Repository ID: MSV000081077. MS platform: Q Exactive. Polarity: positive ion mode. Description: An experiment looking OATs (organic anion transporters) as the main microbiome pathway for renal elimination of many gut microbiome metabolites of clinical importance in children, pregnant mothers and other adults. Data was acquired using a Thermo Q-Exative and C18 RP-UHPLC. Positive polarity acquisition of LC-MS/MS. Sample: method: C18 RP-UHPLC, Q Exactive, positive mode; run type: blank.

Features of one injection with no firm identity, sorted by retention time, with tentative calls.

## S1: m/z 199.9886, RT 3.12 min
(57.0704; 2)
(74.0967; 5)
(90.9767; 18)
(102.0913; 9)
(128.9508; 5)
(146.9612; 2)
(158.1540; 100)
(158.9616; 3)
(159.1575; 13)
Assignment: Likely inorganic or metal-containing ion.

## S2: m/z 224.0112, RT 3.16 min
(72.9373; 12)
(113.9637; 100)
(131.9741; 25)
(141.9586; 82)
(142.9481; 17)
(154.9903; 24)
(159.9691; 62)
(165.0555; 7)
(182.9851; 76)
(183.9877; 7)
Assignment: Likely inorganic or metal-containing ion.

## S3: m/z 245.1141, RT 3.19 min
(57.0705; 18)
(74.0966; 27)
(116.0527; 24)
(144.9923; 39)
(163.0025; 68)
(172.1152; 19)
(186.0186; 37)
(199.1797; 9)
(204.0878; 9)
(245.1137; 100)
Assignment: By mass alone: 74.0966 C4H12N+, 57.0705 C4H9+.

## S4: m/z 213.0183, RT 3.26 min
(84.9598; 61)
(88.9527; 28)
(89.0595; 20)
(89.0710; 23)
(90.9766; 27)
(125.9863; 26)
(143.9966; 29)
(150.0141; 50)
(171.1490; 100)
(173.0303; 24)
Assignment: Likely inorganic or metal-containing ion. This scan alone may not settle the call.

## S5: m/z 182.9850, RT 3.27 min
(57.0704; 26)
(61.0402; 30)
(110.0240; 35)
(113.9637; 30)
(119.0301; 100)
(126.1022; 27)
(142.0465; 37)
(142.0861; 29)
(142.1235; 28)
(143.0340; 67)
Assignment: Likely inorganic or metal-containing ion. This scan alone may not settle the call.

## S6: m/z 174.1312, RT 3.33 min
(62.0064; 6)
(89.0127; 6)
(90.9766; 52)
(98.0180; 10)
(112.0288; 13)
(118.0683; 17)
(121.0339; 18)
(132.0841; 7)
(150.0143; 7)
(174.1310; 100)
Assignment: Best ion formula, uncertain: C9H20NS+. The call may need more than this one scan.

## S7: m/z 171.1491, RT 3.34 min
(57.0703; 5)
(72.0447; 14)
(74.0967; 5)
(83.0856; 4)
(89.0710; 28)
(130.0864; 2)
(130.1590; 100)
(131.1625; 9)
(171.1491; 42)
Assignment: Best ion formula, uncertain: C9H19N2O+. The call may need more than this one scan. Much of the strong signal is not assigned to this ion.

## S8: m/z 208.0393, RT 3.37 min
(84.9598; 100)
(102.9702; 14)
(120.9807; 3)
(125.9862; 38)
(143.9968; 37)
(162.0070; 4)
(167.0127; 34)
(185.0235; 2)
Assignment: Reads as calcium adduct ion (CaC7H10N3O2+).

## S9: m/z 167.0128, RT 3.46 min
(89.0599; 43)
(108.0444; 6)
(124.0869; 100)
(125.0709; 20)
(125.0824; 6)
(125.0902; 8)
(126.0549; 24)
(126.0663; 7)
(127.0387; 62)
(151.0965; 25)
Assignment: Reads as iron adduct ion (FeC5H12ONa+). This scan alone may not settle the call.

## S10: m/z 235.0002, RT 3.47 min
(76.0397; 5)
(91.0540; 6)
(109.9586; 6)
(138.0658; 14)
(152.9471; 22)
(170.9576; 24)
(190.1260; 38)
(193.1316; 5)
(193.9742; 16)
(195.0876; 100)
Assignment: No confident match or formula.

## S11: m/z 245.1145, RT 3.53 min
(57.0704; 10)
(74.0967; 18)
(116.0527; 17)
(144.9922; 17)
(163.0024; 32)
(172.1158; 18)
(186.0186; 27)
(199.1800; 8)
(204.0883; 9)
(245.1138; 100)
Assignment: By mass alone: 74.0967 C4H12N+, 57.0704 C4H9+.

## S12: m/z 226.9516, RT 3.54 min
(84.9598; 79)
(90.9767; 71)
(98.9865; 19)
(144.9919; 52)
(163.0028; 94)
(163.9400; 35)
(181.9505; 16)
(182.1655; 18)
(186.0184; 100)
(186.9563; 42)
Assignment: Likely inorganic or metal-containing ion.

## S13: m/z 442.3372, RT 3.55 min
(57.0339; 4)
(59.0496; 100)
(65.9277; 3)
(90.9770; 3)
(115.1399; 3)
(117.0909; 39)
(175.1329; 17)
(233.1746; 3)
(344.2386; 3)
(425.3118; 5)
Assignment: [M+NH4]+ of C21H44O8, probably PPG (7), CC(O)COC(C)COC(C)COC(C)COC(C)COC(C)COC(C)CO.
Possible structures for C21H44O8 [M+NH4]+ (probability): PPG (7), CC(O)COC(C)COC(C)COC(C)COC(C)COC(C)COC(C)CO 0.85 | CC(O)COCC(C)OCC(C)OCC(C)OCC(C)OCC(C)OCC(C)O 0.03 | not listed 0.12
Peak assignments: 425.3118 C21H45O8+ | 175.1329 C9H19O3+ | 117.0909 C6H13O2+ | 59.0496 C3H7O+ | 57.0339 C3H5O+

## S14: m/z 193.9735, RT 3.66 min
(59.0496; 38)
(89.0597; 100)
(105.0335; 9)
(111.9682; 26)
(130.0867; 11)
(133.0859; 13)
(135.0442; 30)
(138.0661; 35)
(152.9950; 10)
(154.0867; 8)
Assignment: Unassigned.

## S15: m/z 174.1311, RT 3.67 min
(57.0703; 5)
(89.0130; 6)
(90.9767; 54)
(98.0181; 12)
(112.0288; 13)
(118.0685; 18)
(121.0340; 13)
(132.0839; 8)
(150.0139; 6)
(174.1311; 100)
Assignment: Best ion formula, uncertain: C9H20NS+. The call may need more than this one scan.
